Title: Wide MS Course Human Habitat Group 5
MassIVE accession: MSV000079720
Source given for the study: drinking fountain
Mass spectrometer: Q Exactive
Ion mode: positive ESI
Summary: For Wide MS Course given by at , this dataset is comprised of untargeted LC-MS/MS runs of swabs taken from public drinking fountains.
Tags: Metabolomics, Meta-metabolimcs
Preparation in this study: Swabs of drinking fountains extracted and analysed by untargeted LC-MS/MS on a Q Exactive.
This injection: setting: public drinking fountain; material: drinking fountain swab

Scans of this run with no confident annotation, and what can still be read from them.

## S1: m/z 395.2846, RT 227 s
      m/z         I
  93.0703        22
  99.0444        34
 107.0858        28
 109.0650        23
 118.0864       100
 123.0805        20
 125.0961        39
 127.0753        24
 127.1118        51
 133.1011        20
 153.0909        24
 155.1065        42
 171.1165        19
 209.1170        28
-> By mass alone: 171.1165 C13H15+, 118.0864 C5H12NO2+, 109.0650 C7H9O+, 107.0858 C8H11+, 99.0444 C5H7O2+, 93.0703 C7H9+.

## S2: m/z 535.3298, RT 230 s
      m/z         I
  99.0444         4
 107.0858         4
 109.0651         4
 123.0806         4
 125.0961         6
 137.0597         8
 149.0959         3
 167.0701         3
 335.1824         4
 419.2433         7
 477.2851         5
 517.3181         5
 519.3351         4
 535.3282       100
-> By mass alone: 109.0651 C7H9O+, 107.0858 C8H11+, 99.0444 C5H7O2+.

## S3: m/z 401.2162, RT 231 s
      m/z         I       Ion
  83.0860       100  C6H11+
  93.0702        13   C7H9+
  97.1015        68  C7H13+
 107.0858        27  C8H11+
 111.0806        57 C7H11O+
 125.0961        91
 157.0859        28 C8H13O3+
 167.0701        17 C9H11O3+
 175.0964        67 C8H15O4+
 189.1119        61 C9H17O4+
 213.1118        37 C11H17O4+
 227.1273        46 C12H19O4+
 383.2060        14 C20H31O7+ (H2O lost)
 401.2169        80 C20H33O8+ precursor
-> Tentative composition C20H33O8+. This scan alone may not settle the call. Confidence 0.79.

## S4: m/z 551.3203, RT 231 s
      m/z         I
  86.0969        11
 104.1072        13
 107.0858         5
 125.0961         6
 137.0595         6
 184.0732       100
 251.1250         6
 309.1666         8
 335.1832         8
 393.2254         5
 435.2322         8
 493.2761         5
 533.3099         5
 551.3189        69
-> By mass alone: 104.1072 C5H14NO+, 86.0969 C5H12N+.

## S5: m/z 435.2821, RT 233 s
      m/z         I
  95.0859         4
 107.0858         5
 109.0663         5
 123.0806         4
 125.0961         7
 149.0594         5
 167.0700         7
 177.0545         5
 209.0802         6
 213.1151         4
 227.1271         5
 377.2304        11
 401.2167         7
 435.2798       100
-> By mass alone: 107.0858 C8H11+, 95.0859 C7H11+.

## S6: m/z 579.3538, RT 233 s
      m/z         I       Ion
  93.0703         4   C7H9+
  95.0858         4  C7H11+
 107.0857         5  C8H11+
 109.0651         4  C7H9O+
 123.0805         4
 125.0960         7
 167.0699         6 C9H11O3+
 437.2517         4 C24H37O7+
 463.2668         8 C26H39O7+
 465.2856         4 C26H41O7+
 521.3116         5 C29H45O8+ (C3H6O lost)
 561.3425         5 C32H49O8+ (H2O lost)
 563.3607         4
 579.3515       100 C32H51O9+ precursor
-> Tentative composition C32H51O9+. This scan alone may not settle the call. Confidence 0.81.

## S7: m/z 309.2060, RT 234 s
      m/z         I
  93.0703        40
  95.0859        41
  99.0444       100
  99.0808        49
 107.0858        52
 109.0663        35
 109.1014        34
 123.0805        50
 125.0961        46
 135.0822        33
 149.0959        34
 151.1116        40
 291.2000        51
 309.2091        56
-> By mass alone: 109.1014 C8H13+, 107.0858 C8H11+, 99.0808 C6H11O+, 99.0444 C5H7O2+, 95.0859 C7H11+, 93.0703 C7H9+.

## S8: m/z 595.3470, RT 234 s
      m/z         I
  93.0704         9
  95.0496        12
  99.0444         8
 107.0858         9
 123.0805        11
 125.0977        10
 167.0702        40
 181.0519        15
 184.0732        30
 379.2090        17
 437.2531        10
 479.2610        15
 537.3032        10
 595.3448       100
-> By mass alone: 107.0858 C8H11+, 99.0444 C5H7O2+, 95.0496 C6H7O+, 93.0704 C7H9+.

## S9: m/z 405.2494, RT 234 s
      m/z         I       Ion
  79.0548        17   C6H7+
  83.0861        21  C6H11+
  97.1015        66  C7H13+
 107.0858        30  C8H11+
 125.0961       100
 137.0597        17 C8H9O2+
 171.1016        15 C9H15O3+
 189.1120        79 C9H17O4+
 217.1429        37 C11H21O4+
 227.1273        45 C12H19O4+
 245.1377        41 C12H21O5+
 369.2271        28 C20H33O6+ (2 H2O lost)
 387.2374        88 C20H35O7+ (H2O lost)
 388.2416        25
-> Tentative composition C20H37O8+.

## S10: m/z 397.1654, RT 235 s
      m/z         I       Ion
  81.0704        17   C6H9+
  95.0859        16  C7H11+
 123.0442        80 C7H7O2+
 125.0961        18
 147.0439        34 C9H7O2+
 165.0545        32 C9H9O3+
 175.0388        89 C10H7O3+
 177.0544        29 C10H9O3+
 189.0542        17 C11H9O3+
 209.1168        23 C12H17O3+
 245.1169       100 C15H17O3+
 246.1204        17
 327.0858        46 C18H15O6+ (C5H10 lost)
 397.1659        65 C23H25O6+ precursor
-> Tentative composition C23H25O6+. Confidence 0.68.

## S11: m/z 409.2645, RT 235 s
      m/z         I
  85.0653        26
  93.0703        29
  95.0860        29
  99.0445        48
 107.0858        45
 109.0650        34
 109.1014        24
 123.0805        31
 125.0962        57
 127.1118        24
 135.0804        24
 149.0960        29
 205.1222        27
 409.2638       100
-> By mass alone: 109.1014 C8H13+, 109.0650 C7H9O+, 107.0858 C8H11+, 99.0445 C5H7O2+, 95.0860 C7H11+, 93.0703 C7H9+, 85.0653 C5H9O+.

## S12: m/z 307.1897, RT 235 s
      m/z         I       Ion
  95.0859        14  C7H11+
  99.0444        46 C5H7O2+
  99.0808        16 C6H11O+
 109.0650        14  C7H9O+
 123.0806        15
 135.0804        13
 148.0755        19
 149.0596        13 C9H9O2+
 150.0911        13
 248.1641       100
 266.1746        18
 289.1788        13 C18H25O3+ (H2O lost)
 291.1947        15
 307.1878        29 C18H27O4+ precursor
-> Tentative composition C18H27O4+. Confidence 0.52.

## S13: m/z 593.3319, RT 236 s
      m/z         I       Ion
  83.0497        29  C5H7O+
  93.0703        36   C7H9+
  95.0497        36  C6H7O+
  99.0444        35 C5H7O2+
 107.0858        35  C8H11+
 109.0651        38  C7H9O+
 123.0806        39
 125.0962        56
 151.0752        32 C9H11O2+
 167.0701       100 C9H11O3+
 181.0495        29 C9H9O4+
 227.1310        35
 379.2093        60
 479.2623        46 C26H39O8+
-> Tentative composition C32H49O10+. The call may need more than this one scan. Confidence 0.58.

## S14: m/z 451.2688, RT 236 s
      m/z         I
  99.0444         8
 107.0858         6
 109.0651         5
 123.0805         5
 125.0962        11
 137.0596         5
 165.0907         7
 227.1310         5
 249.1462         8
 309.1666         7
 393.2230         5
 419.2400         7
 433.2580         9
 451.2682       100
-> Mass differences fit H2O to 433.2580. By mass alone: 109.0651 C7H9O+, 107.0858 C8H11+, 99.0444 C5H7O2+.

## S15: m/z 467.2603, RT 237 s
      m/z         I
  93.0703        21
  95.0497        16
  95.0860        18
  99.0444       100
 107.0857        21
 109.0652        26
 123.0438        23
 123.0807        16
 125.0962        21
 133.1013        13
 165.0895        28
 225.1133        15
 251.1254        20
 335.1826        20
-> By mass alone: 109.0652 C7H9O+, 107.0857 C8H11+, 99.0444 C5H7O2+, 95.0860 C7H11+, 95.0497 C6H7O+, 93.0703 C7H9+. Ranked ion formulas (unconfirmed): C23H40NaO8+, score 0.14.

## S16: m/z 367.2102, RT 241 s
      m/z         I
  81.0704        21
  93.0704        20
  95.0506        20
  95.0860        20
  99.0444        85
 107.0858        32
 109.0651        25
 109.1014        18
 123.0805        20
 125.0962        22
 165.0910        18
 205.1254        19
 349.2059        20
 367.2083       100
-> By mass alone: 109.1014 C8H13+, 109.0651 C7H9O+, 107.0858 C8H11+, 99.0444 C5H7O2+, 95.0860 C7H11+, 93.0704 C7H9+, 81.0704 C6H9+. Ranked ion formulas (unconfirmed): C20H31O6+, score 0.47.

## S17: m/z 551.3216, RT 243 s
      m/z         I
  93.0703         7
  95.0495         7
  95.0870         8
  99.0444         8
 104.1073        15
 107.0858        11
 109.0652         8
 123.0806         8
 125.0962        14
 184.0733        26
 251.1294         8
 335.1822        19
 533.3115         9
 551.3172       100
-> Mass differences fit H2O to 533.3115. By mass alone: 109.0652 C7H9O+, 107.0858 C8H11+, 104.1073 C5H14NO+, 99.0444 C5H7O2+, 95.0495 C6H7O+, 93.0703 C7H9+. Often a marker: 104.1073 (choline); isomers are possible.

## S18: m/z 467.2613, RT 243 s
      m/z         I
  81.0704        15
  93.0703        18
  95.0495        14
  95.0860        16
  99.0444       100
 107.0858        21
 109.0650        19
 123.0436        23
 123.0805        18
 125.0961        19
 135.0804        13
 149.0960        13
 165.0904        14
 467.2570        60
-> By mass alone: 109.0650 C7H9O+, 107.0858 C8H11+, 99.0444 C5H7O2+, 95.0860 C7H11+, 95.0495 C6H7O+, 93.0703 C7H9+, 81.0704 C6H9+.

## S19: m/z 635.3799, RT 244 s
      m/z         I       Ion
  81.0704         8   C6H9+
  93.0704         7   C7H9+
  95.0496         7  C6H7O+
  95.0859         8  C7H11+
  97.1015         9  C7H13+
 107.0857         9  C8H11+
 109.0650         8  C7H9O+
 123.0805        10
 125.0962        14
 151.0748         7 C9H11O2+
 189.1131        10 C9H17O4+
 213.1116         8 C11H17O4+
 227.1274        14 C12H19O4+
 635.3779       100 C35H55O10+ precursor
-> Tentative composition C35H55O10+. This scan alone may not settle the call. Confidence 0.55.

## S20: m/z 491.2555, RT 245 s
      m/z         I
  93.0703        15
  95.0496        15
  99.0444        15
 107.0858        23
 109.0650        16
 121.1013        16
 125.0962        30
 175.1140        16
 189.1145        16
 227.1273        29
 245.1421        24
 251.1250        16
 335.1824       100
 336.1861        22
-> By mass alone: 109.0650 C7H9O+, 107.0858 C8H11+, 99.0444 C5H7O2+, 95.0496 C6H7O+, 93.0703 C7H9+.

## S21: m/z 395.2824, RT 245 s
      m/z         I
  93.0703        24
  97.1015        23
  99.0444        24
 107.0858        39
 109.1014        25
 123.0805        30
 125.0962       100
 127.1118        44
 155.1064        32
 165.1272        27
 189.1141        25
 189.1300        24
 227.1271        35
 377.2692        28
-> By mass alone: 109.1014 C8H13+, 107.0858 C8H11+, 99.0444 C5H7O2+, 97.1015 C7H13+, 93.0703 C7H9+. Ranked ion formulas (unconfirmed): C20H43O5S+, score 0.12.

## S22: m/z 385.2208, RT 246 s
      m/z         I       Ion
  81.0704        15   C6H9+
  83.0861        35  C6H11+
  95.0860       100  C7H11+
  97.1016        43  C7H13+
  99.0444        23 C5H7O2+
 107.0858        23  C8H11+
 109.1014        28  C8H13+
 111.0807        19 C7H11O+
 125.0962        60
 137.0597        15 C8H9O2+
 175.0966        19 C8H15O4+
 189.1119        46 C9H17O4+
 227.1274        30 C12H19O4+
 385.2216        58 C20H33O7+ precursor
-> Tentative composition C20H33O7+. Another ion of the same compound would help confirm this. Confidence 0.80.

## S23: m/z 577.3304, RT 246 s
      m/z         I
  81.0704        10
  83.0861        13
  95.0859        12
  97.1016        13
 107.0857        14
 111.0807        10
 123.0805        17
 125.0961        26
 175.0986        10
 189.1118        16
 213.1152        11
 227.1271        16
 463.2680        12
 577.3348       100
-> By mass alone: 111.0807 C7H11O+, 107.0857 C8H11+, 97.1016 C7H13+, 95.0859 C7H11+, 83.0861 C6H11+, 81.0704 C6H9+.

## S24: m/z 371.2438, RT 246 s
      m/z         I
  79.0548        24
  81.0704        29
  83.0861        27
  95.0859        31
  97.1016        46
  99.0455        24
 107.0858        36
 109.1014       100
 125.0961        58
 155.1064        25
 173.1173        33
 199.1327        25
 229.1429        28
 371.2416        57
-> Ranked ion formulas (unconfirmed): C20H35O6+, score 0.71. Top candidate: [M+H]+ of C20H34O6. If C20H35O6+: fragment formulas: 229.1429 C12H21O4+, 199.1327 C11H19O3+, 173.1173 C9H17O3+, 155.1064 C9H15O2+, 109.1014 C8H13+, 107.0858 C8H11+, 97.1016 C7H13+, 95.0859 C7H11+, 83.0861 C6H11+, 81.0704 C6H9+, 79.0548 C6H7+.

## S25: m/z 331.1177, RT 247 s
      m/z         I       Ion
  81.0704        18   C6H9+
  85.0653        12  C5H9O+
  95.0859        17  C7H11+
 107.0859        10  C8H11+
 109.0650        13  C7H9O+
 109.1014        11  C8H13+
 125.0962        15
 127.0754        40 C7H11O2+
 137.0596        44 C8H9O2+
 167.0702        43 C9H11O3+
 189.1119        48
 211.0752        12 C14H11O2+
 288.0987        10 C16H16O5+•
 331.1172       100 C18H19O6+ precursor
-> Ion C18H19O6+, likely [M+H]+ of C18H18O6; structure open. This scan alone may not settle the call. Confidence 0.73.

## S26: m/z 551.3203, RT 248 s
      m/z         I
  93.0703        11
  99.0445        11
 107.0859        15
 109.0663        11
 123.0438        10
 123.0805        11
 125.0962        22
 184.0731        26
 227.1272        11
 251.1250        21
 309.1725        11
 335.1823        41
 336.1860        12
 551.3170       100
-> By mass alone: 107.0859 C8H11+, 99.0445 C5H7O2+, 93.0703 C7H9+.

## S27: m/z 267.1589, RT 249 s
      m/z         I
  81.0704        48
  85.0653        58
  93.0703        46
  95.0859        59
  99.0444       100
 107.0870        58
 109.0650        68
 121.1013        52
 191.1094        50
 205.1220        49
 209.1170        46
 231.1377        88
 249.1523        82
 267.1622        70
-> Mass differences fit 2 H2O to 231.1377. By mass alone: 109.0650 C7H9O+, 99.0444 C5H7O2+, 95.0859 C7H11+, 93.0703 C7H9+, 85.0653 C5H9O+, 81.0704 C6H9+.

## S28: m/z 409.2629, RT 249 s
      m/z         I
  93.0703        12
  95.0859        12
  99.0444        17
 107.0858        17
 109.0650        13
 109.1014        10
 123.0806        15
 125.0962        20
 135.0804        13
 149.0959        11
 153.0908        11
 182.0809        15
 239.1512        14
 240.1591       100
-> By mass alone: 109.1014 C8H13+, 109.0650 C7H9O+, 107.0858 C8H11+, 99.0444 C5H7O2+, 95.0859 C7H11+, 93.0703 C7H9+. Ranked ion formulas (unconfirmed): C21H37N4O2S+, score 0.12.

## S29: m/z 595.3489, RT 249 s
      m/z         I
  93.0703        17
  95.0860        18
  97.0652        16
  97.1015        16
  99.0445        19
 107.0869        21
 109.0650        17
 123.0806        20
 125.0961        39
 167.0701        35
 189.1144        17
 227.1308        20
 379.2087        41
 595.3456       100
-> By mass alone: 109.0650 C7H9O+, 99.0445 C5H7O2+, 97.1015 C7H13+, 97.0652 C6H9O+, 95.0860 C7H11+, 93.0703 C7H9+.
